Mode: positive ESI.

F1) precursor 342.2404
mz 106.0485 intens 75 C3H8NO3+ | mz 128.0109 intens 106 | mz 133.0575 intens 88 | mz 155.1592 intens 92 | mz 167.0804 intens 81 C8H11N2O2+ | mz 178.0653 intens 102 C13H8N+ | mz 183.1503 intens 92 C10H19N2O+ | mz 211.1450 intens 126 | mz 212.1498 intens 83 | mz 226.1000 intens 79 | mz 229.1552 intens 1000 | mz 230.1619 intens 104 C14H20N3+ | mz 258.0476 intens 102 | mz 269.9484 intens 81 | mz 270.8150 intens 79 | mz 277.1851 intens 110 | mz 295.2036 intens 106 | mz 342.2429 intens 171
Annotation: Tentatively diprotin A, CCC(C)C(N)C(=O)N1CCCC1C(=O)NC(C(=O)O)C(C)CC or a related isomer (C17H31N3O4, [M+H]+). Elutes at 2.5 min.
Chance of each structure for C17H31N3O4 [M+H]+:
  diprotin A, CCC(C)C(N)C(=O)N1CCCC1C(=O)NC(C(=O)O)C(C)CC, p=0.31
  none of these, p=0.69

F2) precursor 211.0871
mz 114.0485 intens 109 | mz 115.0542 intens 377 C9H7+ loss of C4H4N2O | mz 116.0559 intens 138 | mz 125.9692 intens 81 | mz 130.0827 intens 135 | mz 140.0499 intens 221 C10H6N+ loss of C3H5NO | mz 144.0417 intens 132 C9H6NO+ loss of C4H5N | mz 164.0479 intens 91 | mz 167.0667 intens 132 | mz 168.0670 intens 81 | mz 192.0732 intens 252 | mz 193.0769 intens 670 C13H9N2+ loss of H2O | mz 194.0949 intens 120 | mz 194.2230 intens 57 | mz 194.9054 intens 86 | mz 195.0860 intens 88 | mz 209.1047 intens 96 | mz 211.0878 intens 1000 precursor
Annotation: Ion formula probably C13H11N2O+. Elutes at 4.1 min.

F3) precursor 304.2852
mz 122.0799 intens 49 C4H12NO3+ | mz 123.0840 intens 48 | mz 188.9240 intens 47 | mz 199.2020 intens 42 | mz 204.8841 intens 53 | mz 209.7955 intens 64 | mz 222.0096 intens 51 | mz 232.8696 intens 50 | mz 256.2635 intens 1000 C16H34NO+ loss of CH4O2 | mz 257.1047 intens 53 | mz 257.2717 intens 51 | mz 258.2763 intens 52 C16H36NO+ loss of CH2O2 | mz 268.2714 intens 53 | mz 279.1189 intens 50 | mz 279.9802 intens 45 | mz 286.2694 intens 211 C17H36NO2+ loss of H2O | mz 302.0014 intens 47 | mz 304.2849 intens 869 precursor
Annotation: Ion formula probably C17H38NO3+. Elutes at 4.9 min.

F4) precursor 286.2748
mz 118.9209 intens 89 | mz 119.0793 intens 62 | mz 171.1226 intens 62 | mz 226.2465 intens 199 | mz 228.0330 intens 94 | mz 238.2449 intens 85 | mz 243.8896 intens 114 | mz 244.2594 intens 74 C15H34NO+ loss of C2H2O | mz 255.1040 intens 116 | mz 266.2425 intens 74 | mz 268.2643 intens 1000 C17H34NO+ loss of H2O | mz 269.2674 intens 98 | mz 270.2845 intens 208 | mz 284.2929 intens 76 | mz 286.2751 intens 112 precursor
Annotation: Ion formula probably C17H36NO2+. Elutes at 4.9 min.

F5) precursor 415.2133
mz 91.0521 intens 118 C7H7+ | mz 104.0578 intens 64 | mz 115.0506 intens 67 | mz 119.0854 intens 1000 C9H11+ | mz 120.0881 intens 143 | mz 135.0800 intens 64 C9H11O+ | mz 192.0202 intens 61 | mz 197.0158 intens 58 | mz 197.1358 intens 66 | mz 298.8300 intens 58 | mz 324.0536 intens 71 | mz 334.1376 intens 58 | mz 368.8068 intens 66 | mz 377.3308 intens 67 | mz 388.7549 intens 63 | mz 401.2690 intens 74 | mz 411.3311 intens 57 | mz 413.3141 intens 66
Annotation: Ion formula probably C24H31O6+. Elutes at 5.1 min.

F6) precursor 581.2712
mz 129.1024 intens 89 | mz 215.1032 intens 94 | mz 224.9978 intens 134 | mz 265.0179 intens 144 | mz 270.0987 intens 101 | mz 283.0206 intens 1000 | mz 299.2595 intens 307 C18H35O3+ | mz 300.2566 intens 158 | mz 312.8424 intens 103 | mz 331.9816 intens 137 | mz 368.8679 intens 94 | mz 401.2173 intens 89 | mz 401.8828 intens 125 | mz 407.8411 intens 94 | mz 473.2425 intens 98 | mz 519.4760 intens 115 | mz 519.9883 intens 91 | mz 581.2664 intens 94 precursor
Annotation: A weak lead: LPI 15:0, C24H47O12P, [M+Na]+. Elutes at 5.4 min.

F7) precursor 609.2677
mz 120.0884 intens 129 | mz 134.1057 intens 117 | mz 144.1229 intens 119 | mz 266.0056 intens 117 | mz 283.0198 intens 1000 | mz 284.0209 intens 149 | mz 285.0311 intens 91 | mz 294.8380 intens 93 | mz 327.2548 intens 333 C19H35O4+ | mz 387.2426 intens 113 | mz 417.7493 intens 115 | mz 443.3616 intens 115 | mz 449.0120 intens 101 | mz 505.4204 intens 107 | mz 511.1463 intens 97 C18H33NaO13P+ loss of C7H14 | mz 563.2695 intens 181 | mz 571.1149 intens 93 | mz 609.2697 intens 294
Annotation: Likely the lipid PI 16:0 (C25H47O13P, [M+Na]+). Elutes at 5.6 min.

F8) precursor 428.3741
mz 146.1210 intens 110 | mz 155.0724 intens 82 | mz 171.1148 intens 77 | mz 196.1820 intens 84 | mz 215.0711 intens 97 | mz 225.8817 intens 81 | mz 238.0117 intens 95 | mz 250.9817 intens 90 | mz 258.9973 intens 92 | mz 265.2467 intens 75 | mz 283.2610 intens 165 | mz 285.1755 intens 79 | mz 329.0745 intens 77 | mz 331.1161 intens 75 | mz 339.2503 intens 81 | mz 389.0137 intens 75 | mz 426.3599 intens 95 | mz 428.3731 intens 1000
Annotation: Ion formula probably C25H50NO4+. Elutes at 6.1 min.

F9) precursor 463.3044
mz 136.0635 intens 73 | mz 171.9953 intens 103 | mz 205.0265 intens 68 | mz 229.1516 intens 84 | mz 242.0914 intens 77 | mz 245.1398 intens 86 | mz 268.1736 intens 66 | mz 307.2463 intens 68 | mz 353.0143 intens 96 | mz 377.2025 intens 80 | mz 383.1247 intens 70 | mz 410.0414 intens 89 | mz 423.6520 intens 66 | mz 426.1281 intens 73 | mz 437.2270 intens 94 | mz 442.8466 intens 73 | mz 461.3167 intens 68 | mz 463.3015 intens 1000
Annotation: Ion formula probably C25H44NaO6+. Another ion of the same compound would help confirm this. Elutes at 6.4 min.

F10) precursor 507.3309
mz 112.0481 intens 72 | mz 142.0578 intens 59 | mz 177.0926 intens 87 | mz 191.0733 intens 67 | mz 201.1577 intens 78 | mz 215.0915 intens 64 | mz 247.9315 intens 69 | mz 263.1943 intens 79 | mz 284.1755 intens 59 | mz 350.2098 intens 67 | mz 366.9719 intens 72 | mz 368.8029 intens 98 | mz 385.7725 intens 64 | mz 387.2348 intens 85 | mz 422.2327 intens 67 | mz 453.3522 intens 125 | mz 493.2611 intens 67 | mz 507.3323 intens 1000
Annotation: Ion formula probably C27H48NaO7+. Another ion of the same compound would help confirm this. Elutes at 6.4 min.

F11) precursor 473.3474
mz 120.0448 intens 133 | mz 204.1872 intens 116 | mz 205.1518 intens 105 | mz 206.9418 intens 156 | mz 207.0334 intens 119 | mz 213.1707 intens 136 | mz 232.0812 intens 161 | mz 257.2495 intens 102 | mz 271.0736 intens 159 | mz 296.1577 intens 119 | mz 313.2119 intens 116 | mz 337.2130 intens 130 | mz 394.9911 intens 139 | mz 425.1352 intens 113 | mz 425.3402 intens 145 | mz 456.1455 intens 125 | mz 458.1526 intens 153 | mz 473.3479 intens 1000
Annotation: Ion formula probably C26H49O7+. This scan alone may not settle the call. Much of the strong signal is not assigned to this ion. Elutes at 6.6 min.

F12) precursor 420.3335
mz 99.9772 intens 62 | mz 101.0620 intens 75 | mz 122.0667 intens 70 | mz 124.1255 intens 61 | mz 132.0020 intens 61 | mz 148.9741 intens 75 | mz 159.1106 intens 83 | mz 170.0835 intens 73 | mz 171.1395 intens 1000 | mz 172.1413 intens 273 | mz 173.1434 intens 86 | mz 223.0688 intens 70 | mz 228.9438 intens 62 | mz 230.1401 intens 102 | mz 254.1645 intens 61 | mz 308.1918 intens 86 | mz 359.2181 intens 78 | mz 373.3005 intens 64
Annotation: Ion formula probably C22H46NO6+. Another ion of the same compound would help confirm this. Elutes at 7.3 min.

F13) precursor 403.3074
mz 126.9488 intens 40 | mz 164.1141 intens 31 | mz 171.1381 intens 1000 C10H19O2+ | mz 172.1405 intens 112 | mz 172.1727 intens 41 | mz 187.1404 intens 42 | mz 195.1748 intens 34 | mz 213.1620 intens 35 | mz 217.1733 intens 34 | mz 219.2092 intens 39 | mz 247.2337 intens 35 | mz 253.1920 intens 33 | mz 329.1430 intens 34 | mz 361.3019 intens 38 | mz 367.3373 intens 43 | mz 368.3431 intens 41 | mz 385.3481 intens 105 | mz 386.3511 intens 68
Annotation: Tentatively Triethylene glycol bis(2-ethylhexanoate), CCCCC(CC)C(=O)OCCOCCOCCOC(=O)C(CC)CCCC or a related isomer (C22H42O6, [M+H]+). Elutes at 7.3 min.
Chance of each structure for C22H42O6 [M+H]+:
  Triethylene glycol bis(2-ethylhexanoate), CCCCC(CC)C(=O)OCCOCCOCCOC(=O)C(CC)CCCC, p=0.47
  CCCCC(CC)C(=O)OC(C)OCCOC(C)OC(=O)C(CC)CCCC, p=0.05
  CCCC(CCC)C(=O)OCCOCCOCCOC(=O)C(CCC)CCC (in silico), p=0.03
  none of these, p=0.45

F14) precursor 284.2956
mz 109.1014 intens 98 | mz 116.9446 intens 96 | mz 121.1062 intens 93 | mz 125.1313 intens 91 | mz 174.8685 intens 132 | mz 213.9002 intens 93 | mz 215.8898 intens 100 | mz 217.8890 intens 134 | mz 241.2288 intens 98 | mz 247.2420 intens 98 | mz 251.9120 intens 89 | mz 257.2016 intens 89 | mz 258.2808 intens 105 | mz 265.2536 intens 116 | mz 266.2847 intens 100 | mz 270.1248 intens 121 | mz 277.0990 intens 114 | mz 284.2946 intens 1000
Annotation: Ion formula probably C18H38NO+. Elutes at 7.6 min.

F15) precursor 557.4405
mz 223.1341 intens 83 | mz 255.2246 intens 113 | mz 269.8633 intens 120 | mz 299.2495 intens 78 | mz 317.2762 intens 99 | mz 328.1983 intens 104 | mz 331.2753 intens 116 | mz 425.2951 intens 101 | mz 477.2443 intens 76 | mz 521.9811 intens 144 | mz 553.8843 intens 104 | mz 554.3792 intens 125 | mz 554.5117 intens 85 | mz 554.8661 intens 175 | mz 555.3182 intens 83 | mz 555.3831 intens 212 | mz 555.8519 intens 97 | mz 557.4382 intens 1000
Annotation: Ion formula probably C30H62NaO7+. Another ion of the same compound would help confirm this. Much of the strong signal is not assigned to this ion. Elutes at 8.5 min.

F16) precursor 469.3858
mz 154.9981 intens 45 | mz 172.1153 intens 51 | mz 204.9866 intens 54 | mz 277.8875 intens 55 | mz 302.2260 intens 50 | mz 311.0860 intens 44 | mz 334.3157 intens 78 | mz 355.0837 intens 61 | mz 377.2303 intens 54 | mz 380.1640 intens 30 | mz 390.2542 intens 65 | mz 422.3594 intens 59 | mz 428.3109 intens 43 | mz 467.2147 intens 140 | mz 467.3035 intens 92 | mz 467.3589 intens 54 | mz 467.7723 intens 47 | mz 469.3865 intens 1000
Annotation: Ion formula probably C26H54NaO5+. Another ion of the same compound would help confirm this. Elutes at 8.5 min.

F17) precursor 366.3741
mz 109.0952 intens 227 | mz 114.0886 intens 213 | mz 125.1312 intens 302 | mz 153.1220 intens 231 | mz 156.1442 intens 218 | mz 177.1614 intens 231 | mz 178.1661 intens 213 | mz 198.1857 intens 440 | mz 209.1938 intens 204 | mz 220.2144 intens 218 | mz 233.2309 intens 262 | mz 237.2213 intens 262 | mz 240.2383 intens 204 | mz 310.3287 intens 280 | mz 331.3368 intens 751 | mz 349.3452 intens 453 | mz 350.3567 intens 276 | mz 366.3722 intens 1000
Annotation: Ion formula probably C24H48NO+. Elutes at 8.9 min.

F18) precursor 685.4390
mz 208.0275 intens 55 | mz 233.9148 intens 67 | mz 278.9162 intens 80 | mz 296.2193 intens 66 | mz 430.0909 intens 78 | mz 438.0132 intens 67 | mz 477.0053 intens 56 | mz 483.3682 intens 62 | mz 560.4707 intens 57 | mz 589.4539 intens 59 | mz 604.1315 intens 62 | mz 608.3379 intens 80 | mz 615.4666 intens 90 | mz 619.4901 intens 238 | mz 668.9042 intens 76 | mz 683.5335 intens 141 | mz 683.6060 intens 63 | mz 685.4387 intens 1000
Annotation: Ion formula probably C42H63NaO4P+. Another ion of the same compound would help confirm this. Elutes at 9.7 min.

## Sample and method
Organism or sample type: Propionibacterium acnes
Instrument: maXis
Study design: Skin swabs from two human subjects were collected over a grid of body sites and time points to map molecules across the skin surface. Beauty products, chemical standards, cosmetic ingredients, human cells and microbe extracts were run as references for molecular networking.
Sample: medium: LB
Title: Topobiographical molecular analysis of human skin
